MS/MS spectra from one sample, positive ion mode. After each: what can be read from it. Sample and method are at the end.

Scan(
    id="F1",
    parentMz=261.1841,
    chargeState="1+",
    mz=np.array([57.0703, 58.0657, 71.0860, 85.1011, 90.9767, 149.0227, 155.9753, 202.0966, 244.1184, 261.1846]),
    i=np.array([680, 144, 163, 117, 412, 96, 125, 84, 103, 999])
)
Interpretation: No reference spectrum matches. No formula scored well. Eluted at 5.3 min.

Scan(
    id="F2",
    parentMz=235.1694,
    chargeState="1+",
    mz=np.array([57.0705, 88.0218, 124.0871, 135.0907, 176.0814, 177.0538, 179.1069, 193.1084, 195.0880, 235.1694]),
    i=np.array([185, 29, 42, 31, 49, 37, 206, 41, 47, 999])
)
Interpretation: Tentatively 3,5-Ditert-butyl-4-hydroxybenzaldehyde, CC(C)(C)c1cc(C=O)cc(C(C)(C)C)c1O (C15H22O2, [M+H]+). This scan alone may not settle the call. Eluted at 5.4 min.
Peak assignments: 57.0705: C4H9+; 179.1069: C11H15O2+ loss of C4H8; 235.1694: precursor
Chance of each structure for C15H22O2 [M+H]+: 3,5-Ditert-butyl-4-hydroxybenzaldehyde, CC(C)(C)c1cc(C=O)cc(C(C)(C)C)c1O: 0.65; 3,5-Di-tert-butylsalicylaldehyde, CC(C)(C)c1cc(C=O)c(O)c(C(C)(C)C)c1: 0.17; 3,5-Di-tert-butylbenzoic acid, CC(C)(C)c1cc(C(=O)O)cc(C(C)(C)C)c1: 0.03; none of these: 0.15

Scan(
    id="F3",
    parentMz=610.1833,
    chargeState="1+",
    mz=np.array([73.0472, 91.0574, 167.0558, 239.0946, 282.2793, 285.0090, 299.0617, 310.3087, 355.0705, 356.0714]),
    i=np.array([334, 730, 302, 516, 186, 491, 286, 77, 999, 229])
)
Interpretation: Reads as siloxane background ion. Eluted at 5.4 min.

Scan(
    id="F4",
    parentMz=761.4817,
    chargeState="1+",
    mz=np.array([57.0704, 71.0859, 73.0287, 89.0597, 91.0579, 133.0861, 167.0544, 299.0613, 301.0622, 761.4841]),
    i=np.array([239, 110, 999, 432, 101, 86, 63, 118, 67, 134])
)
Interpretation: Ion C42H66N4NaO7+, likely [M+Na]+ of C42H66N4O7; structure open. Another ion of the same compound would help confirm this. Eluted at 5.5 min.
Peak assignments: 57.0704: C4H9+; 71.0859: C5H11+; 73.0287: C3H5O2+; 761.4841: precursor

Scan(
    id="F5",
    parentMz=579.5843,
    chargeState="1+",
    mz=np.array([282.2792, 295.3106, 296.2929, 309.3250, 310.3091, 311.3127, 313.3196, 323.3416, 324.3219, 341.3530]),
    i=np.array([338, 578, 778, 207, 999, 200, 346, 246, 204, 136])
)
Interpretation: [M+H]+ of C37H74N2O2; probably N-[2-(heptadecanoylamino)ethyl]octadecanamide, CCCCCCCCCCCCCCCCCC(=O)NCCNC(=O)CCCCCCCCCCCCCCCC or a near isomer. Likely class: Fatty Acyls. Eluted at 5.7 min.
Peak assignments: 282.2792: C18H36NO+; 295.3106: C19H39N2+; 309.3250: C20H41N2+; 310.3091: C20H40NO+; 323.3416: C21H43N2+; 341.3530: C21H45N2O+
Chance of each structure for C37H74N2O2 [M+H]+: N-[2-(heptadecanoylamino)ethyl]octadecanamide, CCCCCCCCCCCCCCCCCC(=O)NCCNC(=O)CCCCCCCCCCCCCCCC: 0.72; none of these: 0.28

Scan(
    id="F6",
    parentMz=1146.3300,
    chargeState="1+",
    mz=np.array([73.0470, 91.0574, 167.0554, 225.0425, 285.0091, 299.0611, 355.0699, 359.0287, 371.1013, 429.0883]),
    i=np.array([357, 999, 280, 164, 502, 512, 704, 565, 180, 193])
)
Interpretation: Reads as siloxane background ion. Eluted at 5.8 min.

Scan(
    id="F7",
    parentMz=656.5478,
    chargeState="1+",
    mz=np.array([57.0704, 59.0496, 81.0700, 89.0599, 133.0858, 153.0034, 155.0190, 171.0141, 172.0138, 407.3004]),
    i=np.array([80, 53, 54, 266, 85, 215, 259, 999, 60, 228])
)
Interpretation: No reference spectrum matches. No formula scored well. Eluted at 5.9 min.

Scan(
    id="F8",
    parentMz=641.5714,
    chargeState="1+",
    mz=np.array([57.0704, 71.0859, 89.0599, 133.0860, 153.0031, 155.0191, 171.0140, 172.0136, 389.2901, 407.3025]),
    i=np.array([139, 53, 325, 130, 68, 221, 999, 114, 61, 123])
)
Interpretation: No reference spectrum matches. No formula scored well. Eluted at 6.1 min.

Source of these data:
Acquired on: Q Exactive
Study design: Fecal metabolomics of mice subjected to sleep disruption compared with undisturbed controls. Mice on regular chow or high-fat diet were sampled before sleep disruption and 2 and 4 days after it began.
Sample: run type: blank
Project: ONR MouseStudy
MassIVE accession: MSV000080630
